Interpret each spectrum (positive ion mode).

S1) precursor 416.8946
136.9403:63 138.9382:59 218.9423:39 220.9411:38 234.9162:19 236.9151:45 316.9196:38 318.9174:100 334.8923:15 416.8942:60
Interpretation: Reads as inorganic or metal-containing ion. It comes off at 23 s.

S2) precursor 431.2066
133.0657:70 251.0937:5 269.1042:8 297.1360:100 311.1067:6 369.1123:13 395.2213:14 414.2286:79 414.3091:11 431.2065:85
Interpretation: Best ion formula, uncertain: C24H31O7+. This scan alone may not settle the call. It comes off at 37 s.

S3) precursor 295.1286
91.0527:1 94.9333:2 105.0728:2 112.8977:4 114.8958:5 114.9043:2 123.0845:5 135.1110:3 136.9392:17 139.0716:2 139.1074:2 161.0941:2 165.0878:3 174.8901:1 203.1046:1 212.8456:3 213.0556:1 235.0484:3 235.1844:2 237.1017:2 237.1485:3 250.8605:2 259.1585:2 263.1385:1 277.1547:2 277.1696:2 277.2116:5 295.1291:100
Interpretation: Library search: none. Formula: undetermined. It comes off at 29 s.

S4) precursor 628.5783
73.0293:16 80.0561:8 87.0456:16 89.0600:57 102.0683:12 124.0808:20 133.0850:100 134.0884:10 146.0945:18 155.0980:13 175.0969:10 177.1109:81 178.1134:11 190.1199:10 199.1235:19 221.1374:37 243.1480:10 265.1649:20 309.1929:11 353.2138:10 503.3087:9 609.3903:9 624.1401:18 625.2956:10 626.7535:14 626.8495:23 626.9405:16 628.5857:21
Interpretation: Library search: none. Formula: undetermined. By mass alone: 89.0600 C4H9O2+, 73.0293 C3H5O2+. Commonly read as 89.0600 (polyethylene glycol unit), though other structures fit. It comes off at 19 s.

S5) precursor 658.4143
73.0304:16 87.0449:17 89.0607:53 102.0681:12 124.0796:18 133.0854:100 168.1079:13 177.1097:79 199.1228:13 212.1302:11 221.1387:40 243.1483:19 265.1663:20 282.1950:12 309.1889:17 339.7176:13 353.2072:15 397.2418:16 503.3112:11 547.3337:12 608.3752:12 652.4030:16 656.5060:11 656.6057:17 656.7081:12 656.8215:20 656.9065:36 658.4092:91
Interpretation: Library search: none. Formula: undetermined. By mass alone: 89.0607 C4H9O2+, 87.0449 C4H7O2+. Commonly read as 89.0607 (polyethylene glycol unit), though other structures fit. It comes off at 20 s.

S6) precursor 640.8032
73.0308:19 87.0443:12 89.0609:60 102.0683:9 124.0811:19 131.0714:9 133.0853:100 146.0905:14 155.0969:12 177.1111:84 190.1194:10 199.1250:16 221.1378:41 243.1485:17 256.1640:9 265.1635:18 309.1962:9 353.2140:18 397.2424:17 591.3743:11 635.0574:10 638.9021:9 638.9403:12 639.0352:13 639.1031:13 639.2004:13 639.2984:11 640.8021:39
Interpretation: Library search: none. Formula: undetermined. By mass alone: 89.0609 C4H9O2+, 87.0443 C4H7O2+. Commonly read as 89.0609 (polyethylene glycol unit), though other structures fit. It comes off at 19 s.

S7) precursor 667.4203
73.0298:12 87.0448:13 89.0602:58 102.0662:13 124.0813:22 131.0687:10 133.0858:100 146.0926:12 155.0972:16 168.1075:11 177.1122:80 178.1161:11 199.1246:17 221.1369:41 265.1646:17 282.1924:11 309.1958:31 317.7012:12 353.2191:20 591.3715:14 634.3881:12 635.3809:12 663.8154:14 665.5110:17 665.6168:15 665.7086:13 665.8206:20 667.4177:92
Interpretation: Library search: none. Formula: undetermined. By mass alone: 89.0602 C4H9O2+, 87.0448 C4H7O2+. Commonly read as 89.0602 (polyethylene glycol unit), though other structures fit. It comes off at 20 s.

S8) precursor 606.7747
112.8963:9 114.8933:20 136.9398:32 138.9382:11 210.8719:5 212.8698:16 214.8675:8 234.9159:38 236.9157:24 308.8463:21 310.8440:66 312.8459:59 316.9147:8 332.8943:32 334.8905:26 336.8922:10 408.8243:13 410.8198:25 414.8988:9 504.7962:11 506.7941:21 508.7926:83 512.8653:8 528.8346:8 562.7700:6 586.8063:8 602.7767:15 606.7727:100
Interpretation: Reads as inorganic or metal-containing ion. It comes off at 24 s.

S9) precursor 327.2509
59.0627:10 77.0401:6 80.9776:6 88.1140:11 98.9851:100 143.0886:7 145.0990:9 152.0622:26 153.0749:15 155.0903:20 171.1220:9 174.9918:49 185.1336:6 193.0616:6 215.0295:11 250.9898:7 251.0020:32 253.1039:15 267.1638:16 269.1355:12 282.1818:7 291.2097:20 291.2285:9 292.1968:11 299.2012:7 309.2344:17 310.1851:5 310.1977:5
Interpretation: Best ion formula, uncertain: C19H35O4+. The call may need more than this one scan. It comes off at 36 s.

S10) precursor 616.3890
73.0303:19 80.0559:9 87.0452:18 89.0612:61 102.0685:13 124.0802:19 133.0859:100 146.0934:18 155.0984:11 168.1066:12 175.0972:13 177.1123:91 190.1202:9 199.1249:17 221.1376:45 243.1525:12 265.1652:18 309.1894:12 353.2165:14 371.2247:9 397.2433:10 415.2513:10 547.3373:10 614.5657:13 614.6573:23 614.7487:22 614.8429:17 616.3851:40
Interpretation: Best ion formula, uncertain: C28H58NO13+. The call may need more than this one scan. It comes off at 18 s.
Assigned peaks: 87.0452 = C4H7O2+ | 133.0859 = C6H13O3+ | 175.0972 = C8H15O4+ | 177.1123 = C8H17O4+ | 221.1376 = C10H21O5+ | 265.1652 = C12H25O6+ | 309.1894 = C14H29O7+ | 353.2165 = C16H33O8+ | 397.2433 = C18H37O9+ | 415.2513 = C18H39O10+ | 616.3851 = precursor

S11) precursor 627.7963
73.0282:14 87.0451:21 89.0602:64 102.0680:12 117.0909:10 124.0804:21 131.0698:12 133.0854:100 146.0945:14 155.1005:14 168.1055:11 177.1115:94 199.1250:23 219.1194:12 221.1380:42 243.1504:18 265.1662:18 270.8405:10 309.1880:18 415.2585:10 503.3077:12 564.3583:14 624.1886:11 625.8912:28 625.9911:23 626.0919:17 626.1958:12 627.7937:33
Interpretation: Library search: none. Formula: undetermined. By mass alone: 89.0602 C4H9O2+, 87.0451 C4H7O2+, 73.0282 C3H5O2+. Commonly read as 89.0602 (polyethylene glycol unit), though other structures fit. It comes off at 19 s.

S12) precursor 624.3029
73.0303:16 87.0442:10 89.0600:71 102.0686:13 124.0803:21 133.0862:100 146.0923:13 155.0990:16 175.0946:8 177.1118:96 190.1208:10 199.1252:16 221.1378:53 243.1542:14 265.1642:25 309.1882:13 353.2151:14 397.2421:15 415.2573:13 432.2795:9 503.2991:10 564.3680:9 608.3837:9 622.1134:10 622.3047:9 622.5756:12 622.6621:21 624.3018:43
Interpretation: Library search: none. Formula: undetermined. By mass alone: 89.0600 C4H9O2+, 87.0442 C4H7O2+. Commonly read as 89.0600 (polyethylene glycol unit), though other structures fit. It comes off at 19 s.

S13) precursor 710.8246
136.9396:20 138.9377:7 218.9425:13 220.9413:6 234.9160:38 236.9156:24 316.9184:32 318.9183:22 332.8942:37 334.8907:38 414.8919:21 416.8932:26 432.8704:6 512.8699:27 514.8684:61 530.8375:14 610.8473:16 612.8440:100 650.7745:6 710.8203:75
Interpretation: Reads as salt cluster ion (C9H13O20PNa7K2+). It comes off at 25 s.

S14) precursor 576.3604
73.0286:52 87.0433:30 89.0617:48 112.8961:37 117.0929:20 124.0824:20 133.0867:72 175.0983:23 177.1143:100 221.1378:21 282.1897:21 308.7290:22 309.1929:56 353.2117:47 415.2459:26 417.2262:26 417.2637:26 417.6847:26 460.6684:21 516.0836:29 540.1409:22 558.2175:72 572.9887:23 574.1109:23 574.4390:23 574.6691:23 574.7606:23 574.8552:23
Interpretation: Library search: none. Formula: undetermined. By mass alone: 133.0867 C6H13O3+, 87.0433 C4H7O2+, 73.0286 C3H5O2+. Commonly read as 133.0867 (polyethylene glycol unit), though other structures fit. It comes off at 21 s.

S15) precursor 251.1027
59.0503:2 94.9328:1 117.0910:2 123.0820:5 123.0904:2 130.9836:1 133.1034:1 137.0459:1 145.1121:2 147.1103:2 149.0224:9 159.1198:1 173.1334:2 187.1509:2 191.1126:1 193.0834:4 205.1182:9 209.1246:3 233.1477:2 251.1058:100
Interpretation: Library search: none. Formula: undetermined. By mass alone: 59.0503 C3H7O+. It comes off at 28 s.

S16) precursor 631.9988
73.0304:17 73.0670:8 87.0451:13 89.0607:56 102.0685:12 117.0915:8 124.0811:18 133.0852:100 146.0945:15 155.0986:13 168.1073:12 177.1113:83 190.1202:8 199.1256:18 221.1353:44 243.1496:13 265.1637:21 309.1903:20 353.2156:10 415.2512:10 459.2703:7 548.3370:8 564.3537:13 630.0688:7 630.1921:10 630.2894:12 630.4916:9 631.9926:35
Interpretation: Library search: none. Formula: undetermined. By mass alone: 117.0915 C6H13O2+, 89.0607 C4H9O2+, 87.0451 C4H7O2+. Commonly read as 89.0607 (polyethylene glycol unit), though other structures fit. It comes off at 19 s.

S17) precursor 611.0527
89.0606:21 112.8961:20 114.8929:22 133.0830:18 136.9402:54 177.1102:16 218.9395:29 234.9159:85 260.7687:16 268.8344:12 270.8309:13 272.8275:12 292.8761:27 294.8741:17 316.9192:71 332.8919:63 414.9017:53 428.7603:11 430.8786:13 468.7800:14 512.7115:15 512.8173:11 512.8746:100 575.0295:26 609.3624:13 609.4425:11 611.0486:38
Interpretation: Reads as inorganic or metal-containing ion. It comes off at 21 s.

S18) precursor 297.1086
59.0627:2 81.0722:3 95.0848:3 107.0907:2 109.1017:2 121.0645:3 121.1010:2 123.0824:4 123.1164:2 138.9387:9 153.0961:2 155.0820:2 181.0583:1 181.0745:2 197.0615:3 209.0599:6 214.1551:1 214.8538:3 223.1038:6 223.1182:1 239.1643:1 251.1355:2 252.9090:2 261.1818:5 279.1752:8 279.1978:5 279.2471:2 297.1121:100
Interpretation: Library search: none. Formula: undetermined. By mass alone: 123.1164 C9H15+, 121.1010 C9H13+, 109.1017 C8H13+. It comes off at 29 s.

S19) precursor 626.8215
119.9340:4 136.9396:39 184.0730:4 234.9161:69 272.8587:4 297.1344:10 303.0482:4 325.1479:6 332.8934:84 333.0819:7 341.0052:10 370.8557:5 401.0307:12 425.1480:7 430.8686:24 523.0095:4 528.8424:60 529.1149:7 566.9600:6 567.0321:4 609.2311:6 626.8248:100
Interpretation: Reads as inorganic or metal-containing ion. It comes off at 27 s.

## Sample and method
Species: Mus musculus
Sample metadata: enos background: +/+; genotype: db/db; health: diabetic; material: kidney
Project: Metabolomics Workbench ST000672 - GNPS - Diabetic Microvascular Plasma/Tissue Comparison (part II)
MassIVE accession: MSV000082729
